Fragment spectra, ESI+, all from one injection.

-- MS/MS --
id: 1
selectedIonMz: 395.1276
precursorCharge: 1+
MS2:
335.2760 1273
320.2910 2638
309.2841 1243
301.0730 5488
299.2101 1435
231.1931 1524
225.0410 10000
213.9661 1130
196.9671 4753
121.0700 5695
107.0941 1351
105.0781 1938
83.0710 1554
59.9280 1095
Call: Unknown. RT 52.8 min.

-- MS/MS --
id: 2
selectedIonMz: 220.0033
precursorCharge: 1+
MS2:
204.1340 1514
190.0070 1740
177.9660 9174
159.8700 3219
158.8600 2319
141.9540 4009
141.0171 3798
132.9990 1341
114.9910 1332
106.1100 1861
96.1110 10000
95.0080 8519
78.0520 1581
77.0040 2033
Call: Unknown. RT 52.8 min.

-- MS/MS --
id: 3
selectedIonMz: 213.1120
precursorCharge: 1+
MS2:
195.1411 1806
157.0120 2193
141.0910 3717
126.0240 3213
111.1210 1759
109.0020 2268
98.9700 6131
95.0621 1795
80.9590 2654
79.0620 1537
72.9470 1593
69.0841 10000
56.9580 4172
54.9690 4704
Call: Unassigned. RT 52.8 min.

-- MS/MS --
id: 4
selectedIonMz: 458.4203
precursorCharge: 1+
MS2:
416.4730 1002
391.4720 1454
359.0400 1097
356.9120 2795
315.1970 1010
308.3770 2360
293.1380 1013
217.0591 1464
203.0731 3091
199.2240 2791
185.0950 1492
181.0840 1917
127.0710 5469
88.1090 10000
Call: Tentative composition C27H56NO4+. Some main peaks are unassigned, so the spectrum may be mixed. RT 52.8 min.

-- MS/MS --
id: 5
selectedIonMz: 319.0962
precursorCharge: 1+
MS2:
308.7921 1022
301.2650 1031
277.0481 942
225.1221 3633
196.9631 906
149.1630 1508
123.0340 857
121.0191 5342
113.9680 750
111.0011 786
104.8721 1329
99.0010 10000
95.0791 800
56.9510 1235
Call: Ranked ion formulas (unconfirmed): C12H19N2O6S+ (48% of fragment height). RT 52.9 min.

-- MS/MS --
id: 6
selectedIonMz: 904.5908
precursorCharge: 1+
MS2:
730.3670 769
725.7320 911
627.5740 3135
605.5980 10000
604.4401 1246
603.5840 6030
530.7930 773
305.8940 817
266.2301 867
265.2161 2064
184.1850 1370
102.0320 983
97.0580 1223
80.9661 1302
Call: Tentative composition C47H87NO13P+. Estimated probability 0.57. RT 52.9 min.
Fragment ions: 265.2161 C17H29O2+; 604.4401 C32H62NO9+; 605.5980 C44H77+; 627.5740 C45H73N+•

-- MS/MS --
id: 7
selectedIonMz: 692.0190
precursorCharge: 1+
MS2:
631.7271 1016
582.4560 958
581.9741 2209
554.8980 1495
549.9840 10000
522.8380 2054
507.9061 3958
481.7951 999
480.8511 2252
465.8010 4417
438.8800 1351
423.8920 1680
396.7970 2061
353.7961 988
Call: Reads as inorganic or metal-containing ion. Estimated probability 0.65. RT 52.8 min.

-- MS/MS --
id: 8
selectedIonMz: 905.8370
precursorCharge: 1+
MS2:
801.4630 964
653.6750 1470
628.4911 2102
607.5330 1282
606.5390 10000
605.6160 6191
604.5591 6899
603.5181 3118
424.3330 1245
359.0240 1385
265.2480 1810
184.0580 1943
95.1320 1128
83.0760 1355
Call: Unknown. RT 52.9 min.

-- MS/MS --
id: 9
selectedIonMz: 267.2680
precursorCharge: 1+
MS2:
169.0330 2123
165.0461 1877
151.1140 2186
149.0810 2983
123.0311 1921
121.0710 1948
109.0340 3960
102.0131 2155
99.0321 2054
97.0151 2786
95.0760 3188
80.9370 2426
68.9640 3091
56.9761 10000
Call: Not annotated. RT 52.7 min.

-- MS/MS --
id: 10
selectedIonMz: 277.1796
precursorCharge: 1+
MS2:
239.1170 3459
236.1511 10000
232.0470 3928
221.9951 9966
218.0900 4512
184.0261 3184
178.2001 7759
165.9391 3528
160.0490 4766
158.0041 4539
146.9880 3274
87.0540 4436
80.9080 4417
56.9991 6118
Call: Tentative composition C17H25O3+. This ion alone may not settle the call. Some main peaks are unassigned, so the spectrum may be mixed. RT 52.9 min.

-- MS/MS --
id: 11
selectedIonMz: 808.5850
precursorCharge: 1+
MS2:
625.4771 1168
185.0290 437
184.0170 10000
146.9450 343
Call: Tentative composition C46H83NO8P+. RT 52.8 min.

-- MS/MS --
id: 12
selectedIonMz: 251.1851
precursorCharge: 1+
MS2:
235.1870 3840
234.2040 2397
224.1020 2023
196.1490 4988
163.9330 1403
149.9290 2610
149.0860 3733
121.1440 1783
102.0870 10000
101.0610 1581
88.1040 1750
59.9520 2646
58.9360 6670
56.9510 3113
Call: Unknown. RT 52.8 min.

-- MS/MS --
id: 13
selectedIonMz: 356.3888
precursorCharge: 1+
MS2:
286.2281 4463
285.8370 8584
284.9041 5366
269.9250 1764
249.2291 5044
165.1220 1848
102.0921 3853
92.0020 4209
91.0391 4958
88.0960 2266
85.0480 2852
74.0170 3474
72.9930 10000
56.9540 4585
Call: Not annotated. RT 52.7 min.

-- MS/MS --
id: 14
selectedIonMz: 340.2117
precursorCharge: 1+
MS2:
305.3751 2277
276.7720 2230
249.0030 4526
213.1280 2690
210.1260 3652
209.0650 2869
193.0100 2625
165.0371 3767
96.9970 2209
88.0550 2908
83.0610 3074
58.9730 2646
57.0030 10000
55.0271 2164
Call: Tentative composition C18H30NO5+. This scan alone may not settle the call. Some main peaks are unassigned, so the spectrum may be mixed. RT 52.7 min.

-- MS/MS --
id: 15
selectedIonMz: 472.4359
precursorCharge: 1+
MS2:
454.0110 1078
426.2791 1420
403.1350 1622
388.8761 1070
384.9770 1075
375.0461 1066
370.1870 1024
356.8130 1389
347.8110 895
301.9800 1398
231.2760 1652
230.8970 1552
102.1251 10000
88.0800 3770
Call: Tentative composition C28H58NO4+. Some main peaks are unassigned, so the spectrum may be mixed. RT 52.7 min.

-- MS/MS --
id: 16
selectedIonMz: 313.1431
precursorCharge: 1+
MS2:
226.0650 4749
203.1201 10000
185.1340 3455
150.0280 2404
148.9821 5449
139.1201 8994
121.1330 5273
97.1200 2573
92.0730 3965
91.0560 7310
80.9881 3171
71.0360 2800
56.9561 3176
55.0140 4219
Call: Not annotated. RT 52.9 min.

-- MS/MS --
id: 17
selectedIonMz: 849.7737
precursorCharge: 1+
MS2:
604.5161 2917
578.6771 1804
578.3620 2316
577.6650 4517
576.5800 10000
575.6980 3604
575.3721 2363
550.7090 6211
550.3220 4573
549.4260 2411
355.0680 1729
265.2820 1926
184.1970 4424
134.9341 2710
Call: Tentative composition C53H102NO6+. The selected precursor is its M+1 isotope peak. RT 52.9 min.

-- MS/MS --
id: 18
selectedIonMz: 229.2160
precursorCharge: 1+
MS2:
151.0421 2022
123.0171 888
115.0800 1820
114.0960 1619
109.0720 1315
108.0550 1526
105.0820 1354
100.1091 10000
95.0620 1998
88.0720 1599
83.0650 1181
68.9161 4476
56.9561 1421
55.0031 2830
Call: Unassigned. RT 52.8 min.

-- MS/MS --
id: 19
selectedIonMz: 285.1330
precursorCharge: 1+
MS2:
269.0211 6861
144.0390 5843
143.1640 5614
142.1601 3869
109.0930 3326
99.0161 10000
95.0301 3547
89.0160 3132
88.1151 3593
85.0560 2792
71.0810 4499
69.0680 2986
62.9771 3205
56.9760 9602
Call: Not annotated. RT 52.7 min.

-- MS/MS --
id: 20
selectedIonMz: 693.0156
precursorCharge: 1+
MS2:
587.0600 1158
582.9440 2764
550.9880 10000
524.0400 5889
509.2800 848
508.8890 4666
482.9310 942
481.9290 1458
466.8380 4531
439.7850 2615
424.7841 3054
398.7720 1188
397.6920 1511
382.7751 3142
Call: Reads as inorganic or metal-containing ion. Estimated probability 0.65. RT 52.9 min.

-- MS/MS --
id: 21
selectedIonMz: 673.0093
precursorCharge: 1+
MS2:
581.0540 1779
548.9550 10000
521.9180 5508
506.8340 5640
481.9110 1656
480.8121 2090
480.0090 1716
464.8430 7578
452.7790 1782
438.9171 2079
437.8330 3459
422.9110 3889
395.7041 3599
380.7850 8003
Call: Reads as inorganic or metal-containing ion. Estimated probability 0.65. RT 52.9 min.

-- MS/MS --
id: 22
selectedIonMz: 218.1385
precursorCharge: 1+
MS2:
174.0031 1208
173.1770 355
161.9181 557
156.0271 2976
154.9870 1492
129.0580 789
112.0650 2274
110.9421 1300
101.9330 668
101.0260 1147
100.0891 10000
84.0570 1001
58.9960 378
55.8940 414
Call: Tentative composition C10H20NO4+. RT 52.8 min.

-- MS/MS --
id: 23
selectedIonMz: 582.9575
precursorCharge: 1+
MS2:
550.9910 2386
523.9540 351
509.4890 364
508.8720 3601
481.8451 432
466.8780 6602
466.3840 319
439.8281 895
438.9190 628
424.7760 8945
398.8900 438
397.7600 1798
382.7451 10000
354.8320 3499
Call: Reads as inorganic or metal-containing ion. Estimated probability 0.65. RT 52.9 min.

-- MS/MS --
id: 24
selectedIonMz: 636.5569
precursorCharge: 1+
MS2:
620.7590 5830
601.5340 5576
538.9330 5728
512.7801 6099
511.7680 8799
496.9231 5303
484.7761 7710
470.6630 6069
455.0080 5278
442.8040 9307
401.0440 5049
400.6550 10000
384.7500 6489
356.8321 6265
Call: Reads as inorganic or metal-containing ion. Estimated probability 0.65. RT 52.9 min.

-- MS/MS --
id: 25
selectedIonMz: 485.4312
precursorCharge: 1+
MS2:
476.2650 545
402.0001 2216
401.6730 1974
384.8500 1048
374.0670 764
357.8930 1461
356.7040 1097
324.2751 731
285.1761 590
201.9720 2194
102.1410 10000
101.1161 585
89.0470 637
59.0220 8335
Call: Tentative composition C28H57N2O4+. This ion alone may not settle the call. Some main peaks are unassigned, so the spectrum may be mixed. RT 52.8 min.

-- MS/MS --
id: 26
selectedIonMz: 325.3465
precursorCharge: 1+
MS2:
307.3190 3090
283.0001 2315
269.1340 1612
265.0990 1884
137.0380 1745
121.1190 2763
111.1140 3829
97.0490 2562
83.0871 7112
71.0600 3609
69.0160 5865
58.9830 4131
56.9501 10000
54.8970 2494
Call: No annotation. RT 52.9 min.

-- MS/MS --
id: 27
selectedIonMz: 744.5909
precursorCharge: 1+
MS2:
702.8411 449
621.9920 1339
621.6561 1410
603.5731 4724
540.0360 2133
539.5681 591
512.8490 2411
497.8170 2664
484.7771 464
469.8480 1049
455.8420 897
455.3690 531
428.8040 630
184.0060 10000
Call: Tentative composition C42H83NO7P+. RT 52.8 min.

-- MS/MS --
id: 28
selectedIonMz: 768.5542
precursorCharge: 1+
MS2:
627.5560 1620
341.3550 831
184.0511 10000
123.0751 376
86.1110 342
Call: Tentative composition C43H79NO8P+. Class: Glycerophospholipids. Estimated probability 0.80. RT 52.9 min.

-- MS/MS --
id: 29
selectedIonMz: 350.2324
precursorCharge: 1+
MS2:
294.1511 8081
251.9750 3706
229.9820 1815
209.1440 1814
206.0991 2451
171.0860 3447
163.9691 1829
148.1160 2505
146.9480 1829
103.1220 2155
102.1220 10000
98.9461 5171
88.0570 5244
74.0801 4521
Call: Tentative composition C20H32NO4+. Some main peaks are unassigned, so the spectrum may be mixed. RT 52.7 min.

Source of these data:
Sample origin: Homo sapiens
Acquired on: Orbitrap Eclipse
Method: MS/MS in quadrupole linear ion trap
Material: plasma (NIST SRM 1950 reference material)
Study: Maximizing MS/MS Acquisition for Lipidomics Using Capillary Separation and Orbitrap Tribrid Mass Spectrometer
